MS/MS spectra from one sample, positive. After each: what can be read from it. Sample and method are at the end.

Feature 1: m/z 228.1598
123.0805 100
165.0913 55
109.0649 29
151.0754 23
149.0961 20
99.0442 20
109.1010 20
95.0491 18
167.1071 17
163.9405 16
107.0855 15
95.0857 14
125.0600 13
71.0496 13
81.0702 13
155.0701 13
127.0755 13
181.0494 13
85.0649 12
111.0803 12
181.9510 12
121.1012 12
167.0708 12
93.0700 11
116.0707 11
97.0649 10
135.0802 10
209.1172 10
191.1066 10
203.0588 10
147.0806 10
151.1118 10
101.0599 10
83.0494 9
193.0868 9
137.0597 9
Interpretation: Likely formula C12H18O3 ([M+NH4]+, ion C12H22NO3+). Retention time: 75 s.
Peaks: 71.0496 = C4H7O+; 81.0702 = C6H9+; 83.0494 = C5H7O+; 85.0649 = C5H9O+; 93.0700 = C7H9+; 95.0491 = C6H7O+; 95.0857 = C7H11+; 97.0649 = C6H9O+; 99.0442 = C5H7O2+; 101.0599 = C5H9O2+; 107.0855 = C8H11+; 109.0649 = C7H9O+; 109.1010 = C8H13+; 111.0803 = C7H11O+; 125.0600 = C7H9O2+; 127.0755 = C7H11O2+; 135.0802 = C9H11O+ loss of C3H11NO2; 147.0806 = C10H11O+ loss of C2H11NO2; 149.0961 = C10H13O+ loss of C2H9NO2; 151.0754 = C9H11O2+ loss of C3H11NO; 151.1118 = C10H15O+ loss of C2H7NO2; 155.0701 = C8H11O3+ loss of C4H11N; 165.0913 = C10H13O2+ loss of C2H9NO; 167.1071 = C10H15O2+ loss of C2H7NO

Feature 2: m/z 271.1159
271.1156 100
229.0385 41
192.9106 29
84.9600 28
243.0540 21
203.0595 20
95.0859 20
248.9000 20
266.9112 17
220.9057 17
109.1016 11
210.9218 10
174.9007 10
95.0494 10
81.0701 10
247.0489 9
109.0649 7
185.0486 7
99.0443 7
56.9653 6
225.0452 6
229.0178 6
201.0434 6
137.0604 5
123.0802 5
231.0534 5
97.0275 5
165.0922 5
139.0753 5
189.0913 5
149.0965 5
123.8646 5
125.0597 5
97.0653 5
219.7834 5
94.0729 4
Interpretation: Ion formula probably C11H20NaO6+. This scan alone may not settle the call. Retention time: 71 s.

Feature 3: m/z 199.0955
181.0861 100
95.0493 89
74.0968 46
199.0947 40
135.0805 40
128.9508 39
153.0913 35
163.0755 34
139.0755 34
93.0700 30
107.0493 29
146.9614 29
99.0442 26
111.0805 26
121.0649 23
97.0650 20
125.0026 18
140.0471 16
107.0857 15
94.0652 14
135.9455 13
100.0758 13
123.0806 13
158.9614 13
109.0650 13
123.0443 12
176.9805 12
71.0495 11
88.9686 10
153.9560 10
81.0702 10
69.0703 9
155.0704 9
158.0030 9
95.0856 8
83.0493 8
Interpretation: Likely formula C10H14O4 ([M+H]+, ion C10H15O4+). This scan alone may not settle the call. Retention time: 76 s.
Peaks: 69.0703 = C5H9+; 71.0495 = C4H7O+; 81.0702 = C6H9+; 83.0493 = C5H7O+; 93.0700 = C7H9+; 95.0493 = C6H7O+; 95.0856 = C7H11+; 97.0650 = C6H9O+; 99.0442 = C5H7O2+; 107.0493 = C7H7O+ loss of C3H8O3; 107.0857 = C8H11+ loss of C2H4O4; 109.0650 = C7H9O+ loss of C3H6O3; 111.0805 = C7H11O+ loss of C3H4O3; 121.0649 = C8H9O+ loss of C2H6O3; 123.0443 = C7H7O2+ loss of C3H8O2; 135.0805 = C9H11O+ loss of CH2O2 + H2O; 139.0755 = C8H11O2+ loss of C2H4O2; 140.0471 = C7H8O3+•; 153.0913 = C9H13O2+ loss of CH2O2; 155.0704 = C8H11O3+ loss of C2H4O; 163.0755 = C10H11O2+ loss of 2 H2O; 181.0861 = C10H13O3+ loss of H2O; 199.0947 = precursor
Candidates for C10H14O4 [M+H]+, with the chance of each: 1-(2-methyl-5-oxooxolan-2-yl)pentane-1,4-dione, CC(=O)CCC(=O)C1(C)CCC(=O)O1 (0.21); other (0.79)

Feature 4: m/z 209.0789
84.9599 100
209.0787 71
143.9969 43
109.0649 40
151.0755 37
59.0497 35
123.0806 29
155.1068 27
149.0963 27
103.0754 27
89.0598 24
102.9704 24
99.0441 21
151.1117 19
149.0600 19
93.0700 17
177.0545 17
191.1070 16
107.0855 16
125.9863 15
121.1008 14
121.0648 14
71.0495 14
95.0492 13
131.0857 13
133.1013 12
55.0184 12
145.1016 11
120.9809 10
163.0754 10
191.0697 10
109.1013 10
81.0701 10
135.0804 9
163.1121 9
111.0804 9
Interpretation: Ion formula probably C9H14NaO4+. Another ion of the same compound would help confirm this. Retention time: 71 s.

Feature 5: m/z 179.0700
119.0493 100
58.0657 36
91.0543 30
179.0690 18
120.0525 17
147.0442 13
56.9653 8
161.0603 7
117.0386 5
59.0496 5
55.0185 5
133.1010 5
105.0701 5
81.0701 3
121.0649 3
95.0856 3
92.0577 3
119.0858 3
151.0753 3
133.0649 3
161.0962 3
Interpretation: Likely formula C10H10O3 ([M+H]+, ion C10H11O3+). Retention time: 70 s.
Peaks: 55.0185 = C3H3O+; 59.0496 = C3H7O+; 91.0543 = C7H7+ loss of C3H4O3; 105.0701 = C8H9+ loss of C2H2O3; 119.0493 = C8H7O+ loss of C2H4O2; 147.0442 = C9H7O2+ loss of CH4O; 161.0603 = C10H9O2+ loss of H2O; 179.0690 = precursor

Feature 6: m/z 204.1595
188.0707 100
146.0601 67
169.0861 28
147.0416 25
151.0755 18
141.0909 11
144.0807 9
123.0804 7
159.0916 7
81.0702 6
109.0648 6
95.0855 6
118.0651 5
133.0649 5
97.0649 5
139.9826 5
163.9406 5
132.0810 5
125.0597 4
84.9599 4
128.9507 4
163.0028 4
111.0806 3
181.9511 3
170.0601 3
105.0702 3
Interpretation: Ion formula probably C10H22NO3+. This scan alone may not settle the call. Much of the strong signal is not assigned to this ion. Retention time: 69 s.

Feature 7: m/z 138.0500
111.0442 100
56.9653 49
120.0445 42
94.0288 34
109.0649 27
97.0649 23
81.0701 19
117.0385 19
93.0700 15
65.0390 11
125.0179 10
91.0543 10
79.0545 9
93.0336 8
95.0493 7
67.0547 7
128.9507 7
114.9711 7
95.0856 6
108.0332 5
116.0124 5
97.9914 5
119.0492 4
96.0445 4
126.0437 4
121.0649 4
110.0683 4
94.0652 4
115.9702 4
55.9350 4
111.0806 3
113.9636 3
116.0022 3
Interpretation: Low-mass fragments fit 93.0700 C7H9+, 91.0543 C7H7+, 79.0545 C6H7+, 67.0547 C5H7+, 65.0390 C5H5+. Retention time: 75 s.

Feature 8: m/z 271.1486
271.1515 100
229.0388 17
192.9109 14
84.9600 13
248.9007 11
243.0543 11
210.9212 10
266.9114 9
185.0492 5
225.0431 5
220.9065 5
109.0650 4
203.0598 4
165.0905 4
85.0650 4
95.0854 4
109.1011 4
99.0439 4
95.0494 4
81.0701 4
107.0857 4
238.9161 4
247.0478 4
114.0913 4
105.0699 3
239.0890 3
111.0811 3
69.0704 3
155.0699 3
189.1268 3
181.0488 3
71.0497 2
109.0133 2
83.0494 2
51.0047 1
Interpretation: Low-mass fragments fit 111.0811 C7H11O+, 109.1011 C8H13+, 109.0650 C7H9O+, 107.0857 C8H11+, 105.0699 C8H9+, 95.0854 C7H11+, 95.0494 C6H7O+, 85.0650 C5H9O+, 83.0494 C5H7O+, 81.0701 C6H9+, 71.0497 C4H7O+, 69.0704 C5H9+. Retention time: 70 s.

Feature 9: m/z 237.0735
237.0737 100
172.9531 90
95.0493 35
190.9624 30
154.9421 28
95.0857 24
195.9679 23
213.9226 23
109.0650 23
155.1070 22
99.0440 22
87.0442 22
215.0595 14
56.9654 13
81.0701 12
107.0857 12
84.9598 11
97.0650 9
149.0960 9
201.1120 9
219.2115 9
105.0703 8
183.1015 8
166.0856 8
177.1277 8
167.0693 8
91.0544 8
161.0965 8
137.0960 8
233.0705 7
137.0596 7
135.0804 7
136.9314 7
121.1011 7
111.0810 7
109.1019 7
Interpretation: Composition C10H14NaO5+; not identified further. This scan alone may not settle the call. Retention time: 73 s.

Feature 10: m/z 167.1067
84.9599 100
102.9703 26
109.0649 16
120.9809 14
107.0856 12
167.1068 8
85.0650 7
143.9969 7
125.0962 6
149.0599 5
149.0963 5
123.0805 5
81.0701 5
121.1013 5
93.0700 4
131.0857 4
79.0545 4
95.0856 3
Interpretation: Likely formula C10H14O2 ([M+H]+, ion C10H15O2+). Much of the strong signal is not assigned to this ion. Retention time: 72 s.

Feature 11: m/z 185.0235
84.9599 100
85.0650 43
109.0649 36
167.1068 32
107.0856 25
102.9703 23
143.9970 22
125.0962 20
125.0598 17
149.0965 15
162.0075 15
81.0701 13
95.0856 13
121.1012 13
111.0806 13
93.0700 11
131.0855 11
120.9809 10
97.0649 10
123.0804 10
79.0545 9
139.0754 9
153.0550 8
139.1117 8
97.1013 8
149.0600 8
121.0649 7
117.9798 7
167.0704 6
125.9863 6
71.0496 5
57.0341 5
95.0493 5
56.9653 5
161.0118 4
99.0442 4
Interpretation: Likely calcium adduct ion: CaC6H8N3Na+. This scan alone may not settle the call. Retention time: 71 s.

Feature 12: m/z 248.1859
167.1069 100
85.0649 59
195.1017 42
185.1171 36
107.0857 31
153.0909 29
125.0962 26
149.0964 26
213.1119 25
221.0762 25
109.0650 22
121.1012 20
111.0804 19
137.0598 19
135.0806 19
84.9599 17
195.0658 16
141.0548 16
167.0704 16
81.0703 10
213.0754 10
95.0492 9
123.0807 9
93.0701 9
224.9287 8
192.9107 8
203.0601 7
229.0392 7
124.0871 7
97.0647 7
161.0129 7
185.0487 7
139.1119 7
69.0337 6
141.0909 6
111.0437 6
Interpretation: Likely formula C12H22O4 ([M+NH4]+, ion C12H26NO4+). Retention time: 72 s.
Peaks: 69.0337 = C4H5O+; 81.0703 = C6H9+; 85.0649 = C5H9O+; 93.0701 = C7H9+; 95.0492 = C6H7O+; 97.0647 = C6H9O+; 107.0857 = C8H11+; 109.0650 = C7H9O+; 111.0437 = C6H7O2+; 111.0804 = C7H11O+; 135.0806 = C9H11O+; 139.1119 = C9H15O+; 149.0964 = C10H13O+ loss of C2H13NO3; 153.0909 = C9H13O2+ loss of C3H13NO2; 167.1069 = C10H15O2+ loss of C2H11NO2; 185.1171 = C10H17O3+ loss of C2H9NO

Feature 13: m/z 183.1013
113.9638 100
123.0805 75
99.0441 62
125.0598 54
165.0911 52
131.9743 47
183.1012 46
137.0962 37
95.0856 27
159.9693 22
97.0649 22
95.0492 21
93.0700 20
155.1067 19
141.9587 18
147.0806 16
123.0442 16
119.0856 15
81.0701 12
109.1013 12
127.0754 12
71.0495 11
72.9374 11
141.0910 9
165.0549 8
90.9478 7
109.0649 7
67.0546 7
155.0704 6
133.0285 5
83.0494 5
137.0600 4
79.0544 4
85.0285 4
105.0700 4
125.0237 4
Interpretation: Likely formula C10H14O3 ([M+H]+, ion C10H15O3+). Retention time: 77 s.
Peaks: 67.0546 = C5H7+; 71.0495 = C4H7O+; 79.0544 = C6H7+; 81.0701 = C6H9+; 83.0494 = C5H7O+; 85.0285 = C4H5O2+ loss of C6H10O; 93.0700 = C7H9+ loss of C3H6O3; 95.0492 = C6H7O+ loss of C4H8O2; 95.0856 = C7H11+ loss of C3H4O3; 97.0649 = C6H9O+ loss of C4H6O2; 99.0441 = C5H7O2+ loss of C5H8O; 105.0700 = C8H9+ loss of C2H6O3; 109.0649 = C7H9O+ loss of C3H6O2; 109.1013 = C8H13+ loss of C2H2O3; 119.0856 = C9H11+ loss of CH2O2 + H2O; 123.0442 = C7H7O2+ loss of C3H8O; 125.0598 = C7H9O2+ loss of C3H6O; 127.0754 = C7H11O2+ loss of C3H4O; 137.0600 = C8H9O2+ loss of C2H6O; 137.0962 = C9H13O+ loss of CH2O2; 141.0910 = C8H13O2+ loss of C2H2O; 147.0806 = C10H11O+ loss of 2 H2O; 155.0704 = C8H11O3+ loss of C2H4; 155.1067 = C9H15O2+ loss of CO; 165.0911 = C10H13O2+ loss of H2O; 183.1012 = precursor

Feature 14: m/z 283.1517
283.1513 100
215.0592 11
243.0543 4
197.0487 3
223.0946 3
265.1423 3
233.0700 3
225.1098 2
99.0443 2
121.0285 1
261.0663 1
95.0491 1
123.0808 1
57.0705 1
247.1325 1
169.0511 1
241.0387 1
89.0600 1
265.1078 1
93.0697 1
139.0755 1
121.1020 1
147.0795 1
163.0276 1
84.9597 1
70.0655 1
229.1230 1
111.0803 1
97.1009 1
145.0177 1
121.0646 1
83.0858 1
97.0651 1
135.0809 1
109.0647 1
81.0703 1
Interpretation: Likely formula C13H24O5 ([M+Na]+, ion C13H24NaO5+). Retention time: 69 s.

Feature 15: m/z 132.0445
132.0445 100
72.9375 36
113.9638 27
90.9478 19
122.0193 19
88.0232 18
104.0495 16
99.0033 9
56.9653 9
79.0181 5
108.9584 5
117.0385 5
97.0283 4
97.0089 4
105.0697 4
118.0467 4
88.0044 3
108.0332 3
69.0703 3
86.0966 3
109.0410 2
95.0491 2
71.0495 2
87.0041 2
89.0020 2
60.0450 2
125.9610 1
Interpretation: Ion formula probably C8H6NO+. This spectrum alone may not be enough to confirm it. Retention time: 75 s.

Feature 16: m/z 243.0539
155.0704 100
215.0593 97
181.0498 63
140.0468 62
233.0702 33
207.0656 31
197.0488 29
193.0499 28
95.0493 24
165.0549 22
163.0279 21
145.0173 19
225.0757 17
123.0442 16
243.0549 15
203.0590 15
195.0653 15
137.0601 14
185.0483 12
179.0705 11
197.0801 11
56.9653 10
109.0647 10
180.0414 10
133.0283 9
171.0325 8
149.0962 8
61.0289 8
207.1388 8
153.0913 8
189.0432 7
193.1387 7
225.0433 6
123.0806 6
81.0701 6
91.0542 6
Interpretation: Precursor loses CO to 215.0593, CH2O2 to 197.0488. Low-mass fragments fit 155.0704 C8H11O3+, 123.0442 C7H7O2+, 95.0493 C6H7O+, 91.0542 C7H7+, 81.0701 C6H9+, 61.0289 C2H5O2+. Ranked ion formulas (unconfirmed): C10H12ClN2O3+ (70% of fragment height). Retention time: 72 s.

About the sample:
Organism or sample type: Homo sapiens
Mass spectrometer: Q Exactive
Preparation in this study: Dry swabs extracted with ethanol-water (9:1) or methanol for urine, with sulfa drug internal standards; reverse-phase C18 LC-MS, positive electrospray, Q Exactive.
Method: C18 positive ESI, Q Exactive
Clinical group: healthy
Material: oral cavity
Extract: ethanol-water (9:1)
Project: Amerindians UrbanizationGradient
Repository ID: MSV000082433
